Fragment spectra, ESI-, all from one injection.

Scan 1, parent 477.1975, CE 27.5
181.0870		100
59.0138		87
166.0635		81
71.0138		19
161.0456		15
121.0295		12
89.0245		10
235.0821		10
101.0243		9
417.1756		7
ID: [M+CH3COO]- of C19H30O10; a weak lead is COc1cc(CCCO)ccc1OC(CO)COC1OC(CO)C(O)C(O)C1O or something close to it.
Structure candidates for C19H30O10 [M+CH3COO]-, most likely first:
  COc1cc(CCCO)ccc1OC(CO)COC1OC(CO)C(O)C(O)C1O: 0.53
  none of these: 0.47
Peak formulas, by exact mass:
  m/z 59.0138 C2H3O2-
  m/z 71.0138 C3H3O2-
  m/z 89.0245 C3H5O3-
  m/z 101.0243 C4H5O3-
  m/z 121.0295 C7H5O2-
  m/z 161.0456 C6H9O5-
  m/z 166.0635 C9H10O3-•
  m/z 181.0870 C10H13O3-
  m/z 235.0821 C9H15O7-

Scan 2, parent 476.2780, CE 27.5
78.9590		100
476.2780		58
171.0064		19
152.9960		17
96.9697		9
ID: Likely GP-NAE 18:2, CCCCCC=CCC=CCCCCCCCC(=O)NCCOP(=O)(O)OCC(O)CO or a close isomer (C23H44NO7P, [M-H]-). Likely class: Glycerophospholipids.
Structure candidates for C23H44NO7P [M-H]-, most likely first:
  GP-NAE 18:2, CCCCCC=CCC=CCCCCCCCC(=O)NCCOP(=O)(O)OCC(O)CO: 0.78
  none of these: 0.22
Peak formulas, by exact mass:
  m/z 78.9590 O3P-
  m/z 96.9697 H2O4P-
  m/z 152.9960 C3H6O5P-
  m/z 171.0064 C3H8O6P-
  m/z 476.2780 C23H43NO7P- (precursor)

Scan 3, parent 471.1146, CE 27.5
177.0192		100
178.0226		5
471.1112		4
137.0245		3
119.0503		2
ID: [M-H]- of C20H24O13; a weak lead is O=c1ccc2cc(OC3OC(COC4OCC(O)(CO)C4O)C(O)C(O)C3O)c(O)cc2o1 or something close to it. Likely class: Coumarins and derivatives.
Structure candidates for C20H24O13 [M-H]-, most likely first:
  O=c1ccc2cc(OC3OC(COC4OCC(O)(CO)C4O)C(O)C(O)C3O)c(O)cc2o1: 0.07
  O=c1ccc2cc(O)c(OC3OC(COC4OCC(O)(CO)C4O)C(O)C(O)C3O)cc2o1: 0.04
  none of these: 0.89
Peak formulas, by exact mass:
  m/z 177.0192 C9H5O4-
  m/z 471.1112 C20H23O13- (precursor)

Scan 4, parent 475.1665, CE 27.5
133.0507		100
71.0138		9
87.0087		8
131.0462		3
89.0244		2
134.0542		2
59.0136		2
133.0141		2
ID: Small ions: 133.0507 C5H9O4-, 87.0087 C3H3O3-, 71.0138 C3H3O2-.

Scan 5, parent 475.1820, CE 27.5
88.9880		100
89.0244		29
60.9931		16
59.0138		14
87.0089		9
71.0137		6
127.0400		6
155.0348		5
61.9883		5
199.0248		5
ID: Small ions: 127.0400 C6H7O3-, 89.0244 C3H5O3-, 87.0089 C3H3O3-, 71.0137 C3H3O2-, 59.0138 C2H3O2-.

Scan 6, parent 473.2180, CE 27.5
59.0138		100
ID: Best ion formula, uncertain: C26H33O8-.
Structure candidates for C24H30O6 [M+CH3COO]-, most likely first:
  CC(=O)OCC(=O)C1(O)C(C)CC2C3CCC4=CC(=O)C=CC4(C)C3C(=O)CC21C: 0.14
  none of these: 0.86
Peak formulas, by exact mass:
  m/z 59.0138 C2H3O2-

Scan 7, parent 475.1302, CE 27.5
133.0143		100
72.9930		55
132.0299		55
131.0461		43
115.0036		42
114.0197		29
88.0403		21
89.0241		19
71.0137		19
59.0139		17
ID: Candidate ion formulas, none certain: C29H19N2O5- (80% of fragment height). The first would be C29H20N2O5 as [M-H]-. If C29H19N2O5-: assigned ions: 133.0143 C4H5O5-, 132.0299 C4H6NO4-, 115.0036 C4H3O4-, 114.0197 C4H4NO3-, 89.0241 C3H5O3-, 88.0403 C3H6NO2-, 72.9930 C2HO3-, 71.0137 C3H3O2-, 59.0139 C2H3O2-.

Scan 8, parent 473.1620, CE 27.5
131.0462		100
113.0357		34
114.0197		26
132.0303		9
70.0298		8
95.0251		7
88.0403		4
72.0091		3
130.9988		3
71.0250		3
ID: Small ions: 114.0197 C4H4NO3-, 113.0357 C4H5N2O2-, 95.0251 C4H3N2O-, 70.0298 C3H4NO-.

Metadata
Source given for the study: Saraca dives
Instrument: Q Exactive
Dataset: Reference metabolome of Saraca dives, several tissues, redundant spectra removed
